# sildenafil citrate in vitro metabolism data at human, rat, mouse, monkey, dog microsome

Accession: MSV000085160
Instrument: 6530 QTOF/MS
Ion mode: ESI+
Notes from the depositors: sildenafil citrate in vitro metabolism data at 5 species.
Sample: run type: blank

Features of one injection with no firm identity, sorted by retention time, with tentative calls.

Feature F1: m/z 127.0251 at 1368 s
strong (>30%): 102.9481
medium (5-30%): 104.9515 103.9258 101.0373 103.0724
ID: Likely inorganic or metal-containing ion.

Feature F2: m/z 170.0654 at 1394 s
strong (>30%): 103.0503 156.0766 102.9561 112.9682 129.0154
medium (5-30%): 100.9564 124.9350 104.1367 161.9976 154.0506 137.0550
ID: Unassigned.

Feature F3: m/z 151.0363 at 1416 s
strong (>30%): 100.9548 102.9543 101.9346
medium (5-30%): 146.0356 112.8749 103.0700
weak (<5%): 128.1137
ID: Likely inorganic or metal-containing ion. This scan alone may not settle the call.

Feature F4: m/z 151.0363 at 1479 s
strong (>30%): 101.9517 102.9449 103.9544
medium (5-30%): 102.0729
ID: Likely inorganic or metal-containing ion. This scan alone may not settle the call.

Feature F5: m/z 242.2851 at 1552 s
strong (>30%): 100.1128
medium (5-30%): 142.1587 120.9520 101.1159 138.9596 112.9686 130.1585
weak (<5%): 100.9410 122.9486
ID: [M]+ of C16H36N; best candidate, uncertain: Tetrabutylammonium, CCCC[N+](CCCC)(CCCC)CCCC. This scan alone may not settle the call.
Peak assignments: 100.1128 = C6H14N+; 142.1587 = C9H20N+
Candidates for C16H36N [M]+, with the chance of each: Tetrabutylammonium, CCCC[N+](CCCC)(CCCC)CCCC: 0.52; other: 0.48

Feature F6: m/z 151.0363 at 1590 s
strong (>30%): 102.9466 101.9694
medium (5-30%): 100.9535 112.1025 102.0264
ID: Likely inorganic or metal-containing ion. This scan alone may not settle the call.

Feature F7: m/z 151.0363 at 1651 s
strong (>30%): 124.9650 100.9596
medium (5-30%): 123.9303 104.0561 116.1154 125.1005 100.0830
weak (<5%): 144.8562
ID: Likely inorganic or metal-containing ion. This scan alone may not settle the call.

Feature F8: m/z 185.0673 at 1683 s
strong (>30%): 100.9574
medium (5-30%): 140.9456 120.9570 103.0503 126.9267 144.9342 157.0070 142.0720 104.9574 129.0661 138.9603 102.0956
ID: No confident match or formula.

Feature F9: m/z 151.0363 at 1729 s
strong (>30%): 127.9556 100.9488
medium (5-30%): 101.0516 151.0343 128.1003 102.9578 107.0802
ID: Likely inorganic or metal-containing ion. This scan alone may not settle the call.

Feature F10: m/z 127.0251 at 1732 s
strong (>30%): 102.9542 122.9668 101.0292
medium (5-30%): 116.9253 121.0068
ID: Likely inorganic or metal-containing ion.

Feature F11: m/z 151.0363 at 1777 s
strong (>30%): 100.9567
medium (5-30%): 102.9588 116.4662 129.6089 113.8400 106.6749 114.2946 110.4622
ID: Likely inorganic or metal-containing ion. This scan alone may not settle the call.

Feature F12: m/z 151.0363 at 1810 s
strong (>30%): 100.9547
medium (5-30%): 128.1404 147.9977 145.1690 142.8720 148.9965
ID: Likely inorganic or metal-containing ion. This scan alone may not settle the call.

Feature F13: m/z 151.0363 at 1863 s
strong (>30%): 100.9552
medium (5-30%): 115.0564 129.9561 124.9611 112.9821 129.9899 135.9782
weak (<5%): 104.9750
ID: Likely inorganic or metal-containing ion. This scan alone may not settle the call.

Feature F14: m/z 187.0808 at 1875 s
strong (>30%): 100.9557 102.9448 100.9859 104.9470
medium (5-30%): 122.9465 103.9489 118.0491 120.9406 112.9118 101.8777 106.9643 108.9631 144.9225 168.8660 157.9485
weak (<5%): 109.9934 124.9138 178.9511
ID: Likely inorganic or metal-containing ion. This scan alone may not settle the call.

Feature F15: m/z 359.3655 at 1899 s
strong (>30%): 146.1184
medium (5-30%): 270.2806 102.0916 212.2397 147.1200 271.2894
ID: Candidate ion formulas, none certain: C21H47N2O2+ (43% of fragment height).

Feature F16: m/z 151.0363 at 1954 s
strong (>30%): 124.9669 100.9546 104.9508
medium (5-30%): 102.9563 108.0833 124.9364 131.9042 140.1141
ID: Likely inorganic or metal-containing ion. This scan alone may not settle the call.

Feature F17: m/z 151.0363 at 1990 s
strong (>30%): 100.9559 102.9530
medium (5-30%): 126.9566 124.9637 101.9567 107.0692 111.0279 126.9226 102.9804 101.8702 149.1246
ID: Likely inorganic or metal-containing ion.

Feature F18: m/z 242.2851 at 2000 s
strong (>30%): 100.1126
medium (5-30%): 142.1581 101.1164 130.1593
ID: Candidate ion formulas, none certain: C16H36N+ (46% of fragment height). If C16H36N+: fragment formulas: 130.1593 C8H20N+, 100.1126 C6H14N+.

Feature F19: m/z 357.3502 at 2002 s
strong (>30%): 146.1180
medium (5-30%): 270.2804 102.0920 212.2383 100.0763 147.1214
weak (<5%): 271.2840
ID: Candidate ion formulas, none certain: C21H45N2O2+ (78% of fragment height).
